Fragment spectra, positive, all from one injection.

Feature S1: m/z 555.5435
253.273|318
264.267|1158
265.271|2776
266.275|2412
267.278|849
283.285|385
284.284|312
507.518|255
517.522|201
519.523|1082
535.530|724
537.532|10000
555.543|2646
Neutral losses: H2O to 537.532, 2 H2O to 519.523. Formula: undetermined. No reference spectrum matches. Retention time: 7.1 min.

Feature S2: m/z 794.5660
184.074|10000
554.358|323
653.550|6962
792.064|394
Ion formula probably C45H81NO8P+. (p = 0.82). Retention time: 7.0 min.
Peak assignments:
184.074: C5H15NO4P+
653.550: C43H73O4+

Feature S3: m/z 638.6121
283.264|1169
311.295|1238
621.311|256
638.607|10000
Ion formula probably C40H80NO4+. (p = 0.62). Retention time: 7.4 min.
Peak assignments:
283.264: C18H35O2+
311.295: C20H39O2+
638.607: precursor

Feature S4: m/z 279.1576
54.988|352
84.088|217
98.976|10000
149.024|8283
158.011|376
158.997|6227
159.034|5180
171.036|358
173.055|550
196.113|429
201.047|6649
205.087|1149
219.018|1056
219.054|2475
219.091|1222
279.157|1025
Reads as calcium adduct ion (CaC10H27N2O4+). (p = 0.73). Retention time: 7.6 min.

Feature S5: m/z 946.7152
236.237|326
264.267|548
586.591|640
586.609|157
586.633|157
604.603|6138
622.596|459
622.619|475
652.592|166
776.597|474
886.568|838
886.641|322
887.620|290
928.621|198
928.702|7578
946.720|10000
Ion formula C52H100NO13+; adduct and structure open. A better scan would help confirm this. Retention time: 7.6 min.

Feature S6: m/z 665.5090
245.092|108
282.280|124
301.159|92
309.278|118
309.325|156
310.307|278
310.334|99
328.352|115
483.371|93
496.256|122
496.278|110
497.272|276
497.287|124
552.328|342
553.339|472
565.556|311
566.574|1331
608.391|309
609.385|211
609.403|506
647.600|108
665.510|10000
Ion formula C41H70NaO5+; adduct and structure open. This ion alone may not settle the call. Retention time: 7.6 min.

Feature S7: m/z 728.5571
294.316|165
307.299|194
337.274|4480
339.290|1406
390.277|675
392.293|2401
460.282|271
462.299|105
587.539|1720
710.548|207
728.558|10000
Tentatively the lipid PE O-36:3 (C41H78NO7P, [M+H]+). (p = 0.52). Retention time: 7.2 min.
Peak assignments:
307.299: C21H39O+
337.274: C21H37O3+
339.290: C21H39O3+
390.277: C20H41NO4P+
392.293: C20H43NO4P+
460.282: C23H43NO6P+
587.539: C39H71O3+
710.548: C41H77NO6P+ loss of H2O
728.558: precursor

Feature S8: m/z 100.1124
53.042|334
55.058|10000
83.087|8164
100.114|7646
Ion formula C6H14N+; adduct and structure open. Retention time: 7.5 min.

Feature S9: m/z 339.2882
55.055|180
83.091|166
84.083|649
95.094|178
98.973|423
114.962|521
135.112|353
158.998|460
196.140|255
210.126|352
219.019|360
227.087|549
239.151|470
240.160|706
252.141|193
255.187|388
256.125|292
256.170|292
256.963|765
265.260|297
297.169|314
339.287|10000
Small ions: 135.112 C5H15N2O2+. Formula: undetermined. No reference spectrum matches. Retention time: 7.6 min.

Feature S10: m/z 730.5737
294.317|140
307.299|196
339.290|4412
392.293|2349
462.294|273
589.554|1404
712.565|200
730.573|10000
Tentatively the lipid PE O-36:2 (C41H80NO7P, [M+H]+). (p = 0.55). Retention time: 7.7 min.
Peak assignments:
307.299: C21H39O+
339.290: C21H39O3+
589.554: C39H73O3+
712.565: C41H79NO6P+ loss of H2O
730.573: precursor

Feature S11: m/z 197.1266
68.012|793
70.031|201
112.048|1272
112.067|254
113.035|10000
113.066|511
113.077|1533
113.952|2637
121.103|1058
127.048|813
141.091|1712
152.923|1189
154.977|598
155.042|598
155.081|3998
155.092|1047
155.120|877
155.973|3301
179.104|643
Neutral losses: C3H6 to 155.081. Small ions: 155.092 C6H11N4O+, 113.035 C4H5N2O2+. Formula: undetermined. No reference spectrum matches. Retention time: 7.6 min.

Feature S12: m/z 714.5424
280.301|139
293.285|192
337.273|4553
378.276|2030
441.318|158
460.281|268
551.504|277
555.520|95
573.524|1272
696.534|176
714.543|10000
Ion formula probably C40H77NO7P+. Retention time: 7.0 min.
Peak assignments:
293.285: C20H37O+
337.273: C21H37O3+
378.276: C19H41NO4P+
460.281: C23H43NO6P+
551.504: C35H67O4+
573.524: C38H69O3+
714.543: precursor

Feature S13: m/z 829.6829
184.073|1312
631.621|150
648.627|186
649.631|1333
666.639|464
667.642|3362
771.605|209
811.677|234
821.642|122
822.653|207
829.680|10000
Tentatively the lipid SM 42:2;O3 (C47H93N2O7P, [M+H]+). A better scan would help confirm this. (p = 0.54). Retention time: 7.6 min.
Peak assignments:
184.073: C5H15NO4P+
631.621: C46H79+
648.627: C42H82NO3+
649.631: C46H81O+
666.639: C42H84NO4+
667.642: C46H83O2+
771.605: C43H84N2O7P+ loss of C4H10
829.680: precursor

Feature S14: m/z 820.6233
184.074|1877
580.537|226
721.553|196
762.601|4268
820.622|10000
Ion formula probably C48H87NO7P+. Retention time: 7.2 min.

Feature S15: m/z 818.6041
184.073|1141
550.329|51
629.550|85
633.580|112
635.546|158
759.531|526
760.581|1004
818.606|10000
Likely the lipid PC O-40:7 (C48H84NO7P, [M+H]+). (p = 0.83). Retention time: 7.1 min.
Peak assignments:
184.073: C5H15NO4P+
550.329: C30H49NO6P+
629.550: C41H73O4+
633.580: C41H77O4+
759.531: C45H76O7P+ loss of C3H9N
760.581: C46H81O6P+•
818.606: precursor

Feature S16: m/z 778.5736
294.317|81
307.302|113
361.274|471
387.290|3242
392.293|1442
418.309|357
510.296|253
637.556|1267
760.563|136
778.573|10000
Tentatively the lipid PE O-40:6 (C45H80NO7P, [M+H]+). (p = 0.55). Retention time: 7.3 min.
Peak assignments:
361.274: C23H37O3+
387.290: C25H39O3+
392.293: C20H43NO4P+
510.296: C27H45NO6P+
637.556: C43H73O3+
760.563: C45H79NO6P+ loss of H2O
778.573: precursor

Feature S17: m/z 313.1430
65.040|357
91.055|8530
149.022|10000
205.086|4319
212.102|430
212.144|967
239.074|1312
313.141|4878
Ion formula C19H21O4+; adduct and structure open. A better scan would help confirm this. (p = 0.98). Retention time: 7.6 min.
Peak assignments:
91.055: C7H7+
205.086: C12H13O3+
313.141: precursor

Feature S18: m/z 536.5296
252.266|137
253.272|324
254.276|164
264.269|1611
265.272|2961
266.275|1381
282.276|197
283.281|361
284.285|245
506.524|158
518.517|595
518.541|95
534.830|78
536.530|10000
Ion formula probably C35H68NO2+. What was isolated is the M+2 isotope of that ion. Retention time: 7.1 min.

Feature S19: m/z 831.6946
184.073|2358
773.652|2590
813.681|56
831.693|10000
Likely the lipid SM 42:1;O3 (C47H95N2O7P, [M+H]+). A better scan would help confirm this. (p = 0.77). Retention time: 7.5 min.
Peak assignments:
184.073: C5H15NO4P+
773.652: C44H90N2O6P+ loss of C3H6O
831.693: precursor

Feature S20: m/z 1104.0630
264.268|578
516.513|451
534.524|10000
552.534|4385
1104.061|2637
Ion formula probably C70H139N2O6+. Some main peaks are unassigned, so the spectrum may be mixed. Retention time: 7.1 min.

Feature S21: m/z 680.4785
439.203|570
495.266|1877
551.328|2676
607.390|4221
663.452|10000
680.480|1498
Likely Tris(2,4-di-tert-butylphenyl)phosphate, CC(C)(C)c1ccc(OP(=O)(Oc2ccc(C(C)(C)C)cc2C(C)(C)C)Oc2ccc(C(C)(C)C)cc2C(C)(C)C)c(C(C)(C)C)c1 (C42H63O4P, [M+NH4]+). Likely class: Organic phosphoric acids and derivatives. (p = 0.73). Retention time: 7.5 min.
Candidates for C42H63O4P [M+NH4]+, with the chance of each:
Tris(2,4-di-tert-butylphenyl)phosphate, CC(C)(C)c1ccc(OP(=O)(Oc2ccc(C(C)(C)C)cc2C(C)(C)C)Oc2ccc(C(C)(C)C)cc2C(C)(C)C)c(C(C)(C)C)c1: 73%
tris(3,5-ditert-butylphenyl) phosphate, CC(C)(C)c1cc(OP(=O)(Oc2cc(C(C)(C)C)cc(C(C)(C)C)c2)Oc2cc(C(C)(C)C)cc(C(C)(C)C)c2)cc(C(C)(C)C)c1: 4%
something else: 23%
Peak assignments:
439.203: C26H32O4P+
495.266: C30H40O4P+
551.328: C34H48O4P+
607.390: C38H56O4P+ loss of C4H11N
663.452: C42H64O4P+ loss of NH3
680.480: precursor

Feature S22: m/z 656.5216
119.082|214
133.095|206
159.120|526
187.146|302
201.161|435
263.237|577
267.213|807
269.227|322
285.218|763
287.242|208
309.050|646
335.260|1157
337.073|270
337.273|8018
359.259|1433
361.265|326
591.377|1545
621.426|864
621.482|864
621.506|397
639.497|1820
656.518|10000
Neutral losses: NH3 to 639.497. Candidate ion formulas, none certain: C36H70N3O7+ 0.62. The first would be C36H66N2O7 as [M+NH4]+. Assuming C36H70N3O7+: fragments: 639.497 C36H67N2O7+, 621.482 C36H65N2O6+, 359.259 C23H35O3+, 337.273 C21H37O3+, 335.260 C21H35O3+, 285.218 C15H29N2O3+, 269.227 C20H29+, 263.237 C18H31O+, 201.161 C10H21N2O2+. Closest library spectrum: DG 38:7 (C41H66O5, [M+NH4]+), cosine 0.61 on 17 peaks; too weak to name it. Retention time: 6.8 min.

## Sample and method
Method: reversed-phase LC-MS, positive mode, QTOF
Run type: pooled QC
Study: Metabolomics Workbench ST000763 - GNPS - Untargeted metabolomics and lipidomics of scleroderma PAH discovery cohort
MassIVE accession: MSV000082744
